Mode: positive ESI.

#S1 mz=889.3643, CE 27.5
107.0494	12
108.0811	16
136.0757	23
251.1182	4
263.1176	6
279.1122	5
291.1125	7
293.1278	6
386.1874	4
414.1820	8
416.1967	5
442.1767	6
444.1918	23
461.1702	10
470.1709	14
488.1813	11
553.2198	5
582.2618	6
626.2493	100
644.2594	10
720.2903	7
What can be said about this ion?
Small ions: 136.0757 C8H10NO+, 108.0811 C7H10N+, 107.0494 C7H7O+. Often a marker: 136.0757 (tyrosine immonium); isomers are possible.

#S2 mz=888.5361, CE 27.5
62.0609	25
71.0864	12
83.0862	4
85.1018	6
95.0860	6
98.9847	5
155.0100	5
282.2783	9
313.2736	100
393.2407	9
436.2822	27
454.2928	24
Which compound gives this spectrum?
Small ions: 95.0860 C7H11+, 85.1018 C6H13+.

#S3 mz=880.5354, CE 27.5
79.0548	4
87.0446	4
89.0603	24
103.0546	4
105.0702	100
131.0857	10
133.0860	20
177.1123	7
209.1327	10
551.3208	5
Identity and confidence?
Small ions: 133.0860 C6H13O3+, 131.0857 C10H11+, 105.0702 C8H9+, 89.0603 C4H9O2+. Often a marker: 133.0860 (polyethylene glycol unit), 89.0603 (polyethylene glycol unit); isomers are possible.

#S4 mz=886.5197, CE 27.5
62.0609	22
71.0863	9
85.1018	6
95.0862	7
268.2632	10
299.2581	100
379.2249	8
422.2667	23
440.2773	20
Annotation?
Small ions: 95.0862 C7H11+, 85.1018 C6H13+.

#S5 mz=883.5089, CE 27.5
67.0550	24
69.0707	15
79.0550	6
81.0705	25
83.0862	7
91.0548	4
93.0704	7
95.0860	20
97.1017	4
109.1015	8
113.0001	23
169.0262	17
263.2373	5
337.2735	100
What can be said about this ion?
Small ions: 109.1015 C8H13+, 95.0860 C7H11+, 93.0704 C7H9+, 83.0862 C6H11+, 81.0705 C6H9+.

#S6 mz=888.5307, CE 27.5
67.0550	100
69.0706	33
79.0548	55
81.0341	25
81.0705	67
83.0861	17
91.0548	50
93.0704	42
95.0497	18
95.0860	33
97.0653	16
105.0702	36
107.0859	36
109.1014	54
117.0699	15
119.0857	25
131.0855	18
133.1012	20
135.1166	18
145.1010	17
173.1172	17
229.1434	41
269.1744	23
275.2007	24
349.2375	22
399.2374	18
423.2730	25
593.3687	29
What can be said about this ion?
Small ions: 133.1012 C10H13+, 131.0855 C10H11+, 119.0857 C9H11+, 117.0699 C9H9+, 109.1014 C8H13+, 107.0859 C8H11+, 105.0702 C8H9+, 97.0653 C6H9O+, 95.0860 C7H11+, 95.0497 C6H7O+, 93.0704 C7H9+, 91.0548 C7H7+, 83.0861 C6H11+, 81.0705 C6H9+, 81.0341 C5H5O+, 79.0548 C6H7+. Often a marker: 91.0548 (benzyl or tropylium); isomers are possible.

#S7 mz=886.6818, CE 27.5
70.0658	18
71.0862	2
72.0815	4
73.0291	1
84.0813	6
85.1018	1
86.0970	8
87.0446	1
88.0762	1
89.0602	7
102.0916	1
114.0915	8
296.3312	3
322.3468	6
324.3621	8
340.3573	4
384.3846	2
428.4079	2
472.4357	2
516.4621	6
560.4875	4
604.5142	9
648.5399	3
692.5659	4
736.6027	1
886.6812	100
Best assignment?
Small ions: 114.0915 C6H12NO+, 102.0916 C5H12NO+, 89.0602 C4H9O2+, 88.0762 C4H10NO+, 86.0970 C5H12N+, 84.0813 C5H10N+, 72.0815 C4H10N+, 71.0862 C5H11+, 70.0658 C4H8N+. Often a marker: 89.0602 (polyethylene glycol unit), 86.0970 (leucine or isoleucine immonium), 84.0813 (lysine or pipecolate immonium); isomers are possible.

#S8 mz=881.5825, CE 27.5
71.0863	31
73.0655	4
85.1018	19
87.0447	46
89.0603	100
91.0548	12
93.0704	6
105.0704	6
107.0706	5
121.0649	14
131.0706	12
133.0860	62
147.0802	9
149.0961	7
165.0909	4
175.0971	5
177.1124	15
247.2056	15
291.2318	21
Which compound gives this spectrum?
Tentatively CCCCCCCCCc1ccc(OCCOCCOCCOCCOCCOCCOCCOCCOCCOCCOCCOCCOCCOCCOCCO)cc1 or a related isomer (C45H84O16, [M+H]+). Estimated probability 0.50.
Assigned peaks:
- 291.2318 = C19H31O2+
- 247.2056 = C17H27O+
- 177.1124 = C8H17O4+
- 175.0971 = C8H15O4+
- 165.0909 = C10H13O2+
- 149.0961 = C10H13O+
- 147.0802 = C10H11O+
- 133.0860 = C6H13O3+
- 131.0706 = C6H11O3+
- 121.0649 = C8H9O+
- 107.0706 = C4H11O3+
- 105.0704 = C8H9+
- 93.0704 = C7H9+
- 91.0548 = C7H7+
- 89.0603 = C4H9O2+
- 87.0447 = C4H7O2+
- 85.1018 = C6H13+
- 73.0655 = C4H9O+
- 71.0863 = C5H11+
Chance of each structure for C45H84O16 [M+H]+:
- 0.41 CCCCCCCCCc1ccc(OCCOCCOCCOCCOCCOCCOCCOCCOCCOCCOCCOCCOCCOCCOCCO)cc1
- 0.04 CCC(C)CCC(CC)c1ccc(OCCOCCOCCOCCOCCOCCOCCOCCOCCOCCOCCOCCOCCOCCOCCO)cc1
- 0.55 not listed

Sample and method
Study organism: Cucurbita moschata
Acquired on: Q Exactive
Study: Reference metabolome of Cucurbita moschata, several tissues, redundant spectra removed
